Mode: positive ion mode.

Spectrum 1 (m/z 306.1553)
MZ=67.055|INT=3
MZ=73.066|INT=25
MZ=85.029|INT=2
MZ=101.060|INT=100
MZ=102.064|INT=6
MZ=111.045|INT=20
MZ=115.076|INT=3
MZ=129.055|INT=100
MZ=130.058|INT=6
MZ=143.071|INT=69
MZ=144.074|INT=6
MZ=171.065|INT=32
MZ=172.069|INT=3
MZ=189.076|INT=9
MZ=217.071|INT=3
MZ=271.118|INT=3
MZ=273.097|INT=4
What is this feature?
Ion formula probably C13H24NO7+. Confidence 0.59. Elutes at 283 s.

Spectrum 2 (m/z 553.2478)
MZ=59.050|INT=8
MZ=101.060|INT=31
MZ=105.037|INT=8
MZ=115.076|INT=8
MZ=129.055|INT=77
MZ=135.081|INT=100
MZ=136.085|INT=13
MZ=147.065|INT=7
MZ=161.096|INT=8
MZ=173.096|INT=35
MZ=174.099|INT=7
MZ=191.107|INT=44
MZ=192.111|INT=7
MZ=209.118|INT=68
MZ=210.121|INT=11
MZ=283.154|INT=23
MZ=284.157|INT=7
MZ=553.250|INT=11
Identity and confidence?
Small ions: 135.081 C9H11O+, 129.055 C6H9O3+, 115.076 C6H11O2+, 101.060 C5H9O2+. Elutes at 283 s.

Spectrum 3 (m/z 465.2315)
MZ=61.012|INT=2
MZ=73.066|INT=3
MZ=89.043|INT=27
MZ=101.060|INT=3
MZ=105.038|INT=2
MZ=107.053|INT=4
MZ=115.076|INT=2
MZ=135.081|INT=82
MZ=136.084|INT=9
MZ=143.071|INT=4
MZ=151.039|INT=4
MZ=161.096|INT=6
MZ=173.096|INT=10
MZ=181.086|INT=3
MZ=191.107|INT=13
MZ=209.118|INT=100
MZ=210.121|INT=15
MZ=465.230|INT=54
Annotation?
Ion formula probably C25H37O6S+. Confidence 0.72. Elutes at 284 s.

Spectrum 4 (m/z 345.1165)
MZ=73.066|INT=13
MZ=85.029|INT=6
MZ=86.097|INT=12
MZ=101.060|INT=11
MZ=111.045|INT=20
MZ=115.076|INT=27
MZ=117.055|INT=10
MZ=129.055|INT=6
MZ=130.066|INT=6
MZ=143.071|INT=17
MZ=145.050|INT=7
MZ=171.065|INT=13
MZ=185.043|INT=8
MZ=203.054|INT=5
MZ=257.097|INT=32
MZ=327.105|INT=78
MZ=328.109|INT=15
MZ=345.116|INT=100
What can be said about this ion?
Small ions: 117.055 C5H9O3+, 115.076 C6H11O2+, 111.045 C6H7O2+, 101.060 C5H9O2+, 86.097 C5H12N+. Commonly read as 86.097 (leucine or isoleucine immonium), though other structures fit. Elutes at 284 s.

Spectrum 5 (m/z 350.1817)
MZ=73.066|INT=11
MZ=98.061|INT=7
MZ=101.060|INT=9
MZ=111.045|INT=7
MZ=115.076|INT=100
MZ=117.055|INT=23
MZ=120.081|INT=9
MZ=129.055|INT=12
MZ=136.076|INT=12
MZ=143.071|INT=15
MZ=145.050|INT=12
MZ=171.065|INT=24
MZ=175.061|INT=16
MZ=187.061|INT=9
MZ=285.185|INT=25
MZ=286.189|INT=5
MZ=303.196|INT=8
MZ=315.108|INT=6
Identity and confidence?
Ion formula probably C15H28NO8+. A better scan would help confirm this. Confidence 0.63. Elutes at 284 s.

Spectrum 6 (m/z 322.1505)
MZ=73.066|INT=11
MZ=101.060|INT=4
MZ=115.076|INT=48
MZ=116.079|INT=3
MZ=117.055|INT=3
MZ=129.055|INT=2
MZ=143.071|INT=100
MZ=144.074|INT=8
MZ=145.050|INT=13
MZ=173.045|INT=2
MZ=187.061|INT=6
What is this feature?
Ion formula probably C13H24NO8+. Confidence 0.55. Elutes at 285 s.

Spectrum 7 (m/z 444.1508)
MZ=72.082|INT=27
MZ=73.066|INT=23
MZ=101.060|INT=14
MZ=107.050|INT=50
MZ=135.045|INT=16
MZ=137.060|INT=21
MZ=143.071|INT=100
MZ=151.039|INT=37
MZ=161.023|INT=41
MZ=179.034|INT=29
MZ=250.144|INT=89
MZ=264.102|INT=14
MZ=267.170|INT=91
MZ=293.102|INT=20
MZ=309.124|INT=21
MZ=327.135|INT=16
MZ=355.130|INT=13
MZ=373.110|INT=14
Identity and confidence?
Small ions: 107.050 C7H7O+, 101.060 C5H9O2+. Elutes at 285 s.

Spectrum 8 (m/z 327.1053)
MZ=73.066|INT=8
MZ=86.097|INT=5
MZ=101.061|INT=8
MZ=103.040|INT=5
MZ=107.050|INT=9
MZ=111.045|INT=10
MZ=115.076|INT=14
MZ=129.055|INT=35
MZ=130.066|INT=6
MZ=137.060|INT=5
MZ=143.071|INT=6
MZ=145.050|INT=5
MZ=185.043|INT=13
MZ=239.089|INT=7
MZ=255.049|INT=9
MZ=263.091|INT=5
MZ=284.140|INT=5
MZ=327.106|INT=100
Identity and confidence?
Precursor loses CH2O2 + H2O to 263.091. Small ions: 129.055 C6H9O3+, 115.076 C6H11O2+, 111.045 C6H7O2+, 107.050 C7H7O+, 101.061 C5H9O2+. Elutes at 287 s.

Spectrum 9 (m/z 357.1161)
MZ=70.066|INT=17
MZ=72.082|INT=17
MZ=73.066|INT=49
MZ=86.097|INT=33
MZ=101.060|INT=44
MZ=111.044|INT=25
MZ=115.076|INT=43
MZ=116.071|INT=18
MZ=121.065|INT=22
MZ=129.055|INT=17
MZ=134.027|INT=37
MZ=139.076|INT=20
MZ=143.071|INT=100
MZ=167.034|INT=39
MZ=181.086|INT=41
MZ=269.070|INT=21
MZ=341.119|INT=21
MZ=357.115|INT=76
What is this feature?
Precursor loses C6H8O6 to 181.086. Small ions: 121.065 C8H9O+, 115.076 C6H11O2+, 111.044 C6H7O2+, 101.060 C5H9O2+, 86.097 C5H12N+. Commonly read as 86.097 (leucine or isoleucine immonium), though other structures fit. Elutes at 292 s.

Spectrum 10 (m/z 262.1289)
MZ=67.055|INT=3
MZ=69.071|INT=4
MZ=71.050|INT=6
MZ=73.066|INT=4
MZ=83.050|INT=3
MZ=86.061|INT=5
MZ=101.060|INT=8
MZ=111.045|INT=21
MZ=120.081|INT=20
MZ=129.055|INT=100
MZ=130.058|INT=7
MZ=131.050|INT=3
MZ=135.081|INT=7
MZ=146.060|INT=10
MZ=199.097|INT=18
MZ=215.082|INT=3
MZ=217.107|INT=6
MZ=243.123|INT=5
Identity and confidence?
Ion formula probably C11H20NO6+. A better scan would help confirm this. Confidence 0.62. Elutes at 293 s.

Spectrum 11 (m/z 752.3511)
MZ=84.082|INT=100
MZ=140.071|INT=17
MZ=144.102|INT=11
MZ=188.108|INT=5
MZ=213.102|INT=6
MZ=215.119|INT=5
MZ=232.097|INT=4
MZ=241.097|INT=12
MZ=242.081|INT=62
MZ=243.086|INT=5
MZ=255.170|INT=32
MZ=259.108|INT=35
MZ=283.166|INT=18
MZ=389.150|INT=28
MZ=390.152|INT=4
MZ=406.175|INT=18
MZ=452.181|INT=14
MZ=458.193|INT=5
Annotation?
Small ions: 144.102 C7H14NO2+, 140.071 C7H10NO2+, 84.082 C5H10N+. Commonly read as 84.082 (lysine or pipecolate immonium), though other structures fit. Elutes at 293 s.

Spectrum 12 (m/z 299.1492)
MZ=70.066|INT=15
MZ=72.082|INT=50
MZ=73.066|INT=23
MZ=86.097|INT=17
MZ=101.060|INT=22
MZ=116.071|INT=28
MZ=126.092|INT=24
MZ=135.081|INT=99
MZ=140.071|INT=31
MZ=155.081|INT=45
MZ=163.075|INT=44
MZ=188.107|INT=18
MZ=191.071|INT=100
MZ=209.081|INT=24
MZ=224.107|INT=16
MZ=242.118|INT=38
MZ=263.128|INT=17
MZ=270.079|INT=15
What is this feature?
Precursor loses 2 H2O to 263.128. Small ions: 140.071 C7H10NO2+, 135.081 C9H11O+, 126.092 C7H12NO+, 116.071 C5H10NO2+, 101.060 C5H9O2+. Elutes at 295 s.

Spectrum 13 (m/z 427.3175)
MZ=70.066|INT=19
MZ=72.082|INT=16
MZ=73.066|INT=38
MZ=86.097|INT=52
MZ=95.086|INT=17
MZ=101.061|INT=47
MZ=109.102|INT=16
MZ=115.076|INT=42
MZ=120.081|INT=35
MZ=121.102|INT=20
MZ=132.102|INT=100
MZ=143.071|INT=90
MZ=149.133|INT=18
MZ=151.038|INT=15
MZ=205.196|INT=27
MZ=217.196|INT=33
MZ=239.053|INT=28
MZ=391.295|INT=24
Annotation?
Small ions: 132.102 C6H14NO2+, 120.081 C8H10N+, 115.076 C6H11O2+, 101.061 C5H9O2+, 86.097 C5H12N+. Commonly read as 120.081 (phenylalanine immonium), 86.097 (leucine or isoleucine immonium), though other structures fit. Tentative formulas, best first: C23H43N2O5+ 0.14. Elutes at 296 s.

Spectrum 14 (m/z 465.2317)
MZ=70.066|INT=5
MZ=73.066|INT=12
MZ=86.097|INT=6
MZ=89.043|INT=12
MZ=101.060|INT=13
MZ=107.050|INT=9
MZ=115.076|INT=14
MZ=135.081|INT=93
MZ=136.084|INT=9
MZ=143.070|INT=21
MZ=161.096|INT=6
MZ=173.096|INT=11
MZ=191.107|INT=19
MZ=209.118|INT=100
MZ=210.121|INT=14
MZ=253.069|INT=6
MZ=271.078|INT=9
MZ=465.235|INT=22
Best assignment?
Ion formula probably C25H37O6S+. Confidence 0.72. Elutes at 297 s.
Candidates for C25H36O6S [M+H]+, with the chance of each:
CSCCCOCC(O)COc1ccc(C(C)(C)c2ccc(OCC(O)CO)cc2)cc1 (in silico), p=0.14
not listed, p=0.86

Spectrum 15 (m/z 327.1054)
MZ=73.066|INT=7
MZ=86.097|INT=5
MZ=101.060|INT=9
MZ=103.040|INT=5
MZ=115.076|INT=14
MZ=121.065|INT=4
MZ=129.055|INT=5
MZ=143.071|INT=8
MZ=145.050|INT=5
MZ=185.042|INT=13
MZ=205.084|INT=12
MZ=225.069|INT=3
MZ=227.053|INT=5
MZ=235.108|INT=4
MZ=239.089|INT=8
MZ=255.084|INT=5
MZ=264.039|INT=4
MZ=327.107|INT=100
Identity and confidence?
Small ions: 129.055 C6H9O3+, 115.076 C6H11O2+, 103.040 C4H7O3+, 101.060 C5H9O2+, 86.097 C5H12N+. Commonly read as 86.097 (leucine or isoleucine immonium), though other structures fit. Elutes at 297 s.

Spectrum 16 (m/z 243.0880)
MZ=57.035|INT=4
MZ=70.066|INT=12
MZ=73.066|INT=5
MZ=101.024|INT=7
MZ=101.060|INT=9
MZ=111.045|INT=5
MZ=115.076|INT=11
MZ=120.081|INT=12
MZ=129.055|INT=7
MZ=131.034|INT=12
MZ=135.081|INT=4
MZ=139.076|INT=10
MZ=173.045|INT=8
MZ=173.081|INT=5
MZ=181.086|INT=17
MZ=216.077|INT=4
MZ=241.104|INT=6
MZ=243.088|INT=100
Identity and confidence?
Precursor loses HCN to 216.077. Small ions: 129.055 C6H9O3+, 120.081 C8H10N+, 115.076 C6H11O2+, 101.060 C5H9O2+, 101.024 C4H5O3+. Commonly read as 120.081 (phenylalanine immonium), though other structures fit. Elutes at 297 s.

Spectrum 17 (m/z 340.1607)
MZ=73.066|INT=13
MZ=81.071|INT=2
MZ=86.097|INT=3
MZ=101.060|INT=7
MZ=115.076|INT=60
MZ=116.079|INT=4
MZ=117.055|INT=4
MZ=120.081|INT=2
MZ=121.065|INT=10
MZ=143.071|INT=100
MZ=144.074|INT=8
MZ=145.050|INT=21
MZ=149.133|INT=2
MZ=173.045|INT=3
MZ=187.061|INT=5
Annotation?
Small ions: 121.065 C8H9O+, 115.076 C6H11O2+, 101.060 C5H9O2+. Tentative formulas, best first: C13H26NO9+ 0.39. Elutes at 298 s.

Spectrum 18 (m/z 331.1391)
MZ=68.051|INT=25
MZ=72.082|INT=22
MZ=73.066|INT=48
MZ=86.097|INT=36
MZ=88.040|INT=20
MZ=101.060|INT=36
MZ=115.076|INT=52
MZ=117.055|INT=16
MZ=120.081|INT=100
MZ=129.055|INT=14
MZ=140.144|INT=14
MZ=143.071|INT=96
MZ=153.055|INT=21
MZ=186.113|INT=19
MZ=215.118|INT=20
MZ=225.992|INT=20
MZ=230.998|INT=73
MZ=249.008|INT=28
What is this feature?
Small ions: 120.081 C8H10N+, 115.076 C6H11O2+, 101.060 C5H9O2+, 88.040 C3H6NO2+, 86.097 C5H12N+. Commonly read as 120.081 (phenylalanine immonium), 86.097 (leucine or isoleucine immonium), though other structures fit. Elutes at 298 s.

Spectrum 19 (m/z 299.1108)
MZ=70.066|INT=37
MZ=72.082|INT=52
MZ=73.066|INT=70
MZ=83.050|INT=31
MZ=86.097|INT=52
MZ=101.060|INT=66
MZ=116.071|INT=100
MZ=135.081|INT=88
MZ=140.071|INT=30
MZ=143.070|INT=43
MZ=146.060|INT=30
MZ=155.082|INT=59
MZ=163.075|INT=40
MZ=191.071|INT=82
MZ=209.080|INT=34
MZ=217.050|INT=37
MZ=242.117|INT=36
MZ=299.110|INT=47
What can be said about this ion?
Small ions: 135.081 C9H11O+, 116.071 C5H10NO2+, 101.060 C5H9O2+, 86.097 C5H12N+, 83.050 C5H7O+. Commonly read as 86.097 (leucine or isoleucine immonium), though other structures fit. Elutes at 298 s.

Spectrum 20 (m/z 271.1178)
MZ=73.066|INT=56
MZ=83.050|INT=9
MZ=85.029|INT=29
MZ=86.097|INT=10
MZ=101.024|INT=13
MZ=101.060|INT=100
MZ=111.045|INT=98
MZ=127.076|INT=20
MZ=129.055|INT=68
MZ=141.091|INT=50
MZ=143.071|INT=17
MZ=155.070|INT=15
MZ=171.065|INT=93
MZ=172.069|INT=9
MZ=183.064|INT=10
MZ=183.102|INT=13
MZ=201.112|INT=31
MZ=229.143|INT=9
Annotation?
Small ions: 141.091 C8H13O2+, 129.055 C6H9O3+, 111.045 C6H7O2+, 101.060 C5H9O2+, 85.029 C4H5O2+. Tentative formulas, best first: C13H19O6+ 0.74. Top candidate: [M+H]+ of C13H18O6. Elutes at 299 s.

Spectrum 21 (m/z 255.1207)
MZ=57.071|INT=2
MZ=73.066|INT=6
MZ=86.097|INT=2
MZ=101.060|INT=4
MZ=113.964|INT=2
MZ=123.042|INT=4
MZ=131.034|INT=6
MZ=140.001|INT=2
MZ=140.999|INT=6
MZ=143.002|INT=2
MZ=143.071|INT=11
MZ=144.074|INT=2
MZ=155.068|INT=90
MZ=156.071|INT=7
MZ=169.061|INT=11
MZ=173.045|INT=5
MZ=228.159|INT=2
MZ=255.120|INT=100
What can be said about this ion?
Small ions: 131.034 C5H7O4+. Elutes at 299 s.

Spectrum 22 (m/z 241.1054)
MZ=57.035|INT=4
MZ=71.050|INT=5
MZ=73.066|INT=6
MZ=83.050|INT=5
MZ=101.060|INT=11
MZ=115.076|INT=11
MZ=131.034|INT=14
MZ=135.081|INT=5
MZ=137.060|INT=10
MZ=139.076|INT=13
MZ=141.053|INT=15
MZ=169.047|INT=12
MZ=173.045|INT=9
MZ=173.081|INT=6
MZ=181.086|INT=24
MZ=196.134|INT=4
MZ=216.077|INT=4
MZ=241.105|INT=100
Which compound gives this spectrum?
Precursor loses C2H4O2 to 181.086, C5H8 to 173.045. Small ions: 131.034 C5H7O4+, 115.076 C6H11O2+, 101.060 C5H9O2+, 83.050 C5H7O+. Elutes at 300 s.

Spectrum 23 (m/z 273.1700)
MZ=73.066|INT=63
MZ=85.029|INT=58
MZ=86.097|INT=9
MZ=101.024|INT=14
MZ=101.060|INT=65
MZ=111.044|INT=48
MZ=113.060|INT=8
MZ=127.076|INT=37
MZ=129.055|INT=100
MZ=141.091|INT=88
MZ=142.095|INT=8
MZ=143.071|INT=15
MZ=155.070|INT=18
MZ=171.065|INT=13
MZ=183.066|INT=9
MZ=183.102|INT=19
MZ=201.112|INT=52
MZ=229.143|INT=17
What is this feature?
Small ions: 141.091 C8H13O2+, 129.055 C6H9O3+, 111.044 C6H7O2+, 101.060 C5H9O2+, 85.029 C4H5O2+. Tentative formulas, best first: C14H25O5+ 0.60. Top candidate: [M+H]+ of C14H24O5. Elutes at 300 s.

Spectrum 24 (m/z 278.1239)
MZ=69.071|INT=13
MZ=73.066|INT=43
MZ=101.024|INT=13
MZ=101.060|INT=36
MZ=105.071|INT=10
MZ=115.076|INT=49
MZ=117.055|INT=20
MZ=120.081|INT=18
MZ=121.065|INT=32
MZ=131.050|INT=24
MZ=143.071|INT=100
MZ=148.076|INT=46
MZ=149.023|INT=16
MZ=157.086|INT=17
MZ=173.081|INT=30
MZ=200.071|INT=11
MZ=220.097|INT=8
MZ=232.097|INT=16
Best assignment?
Small ions: 117.055 C5H9O3+, 115.076 C6H11O2+, 101.060 C5H9O2+, 101.024 C4H5O3+. Tentative formulas, best first: C11H20NO7+ 0.41. Elutes at 300 s.

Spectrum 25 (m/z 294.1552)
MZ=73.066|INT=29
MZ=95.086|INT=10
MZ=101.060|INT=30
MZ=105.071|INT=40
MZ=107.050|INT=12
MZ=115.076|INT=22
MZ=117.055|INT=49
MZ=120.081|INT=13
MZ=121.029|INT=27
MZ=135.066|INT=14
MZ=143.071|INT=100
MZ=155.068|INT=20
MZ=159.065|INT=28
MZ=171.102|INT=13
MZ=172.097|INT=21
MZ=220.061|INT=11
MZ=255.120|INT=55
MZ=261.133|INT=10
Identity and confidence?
Ion formula probably C12H24NO7+. A better scan would help confirm this. Confidence 0.79. Elutes at 300 s.

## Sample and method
Species: Fusarium fujikuroi
Instrument: Q Exactive
Medium: high-nitrogen ICI medium (60 mM NH4NO3)
Treatment: conditioned medium of R. solanacearum GMI1000 (ralsolamycin producer)
Material: culture extract
Dataset: Fusarium
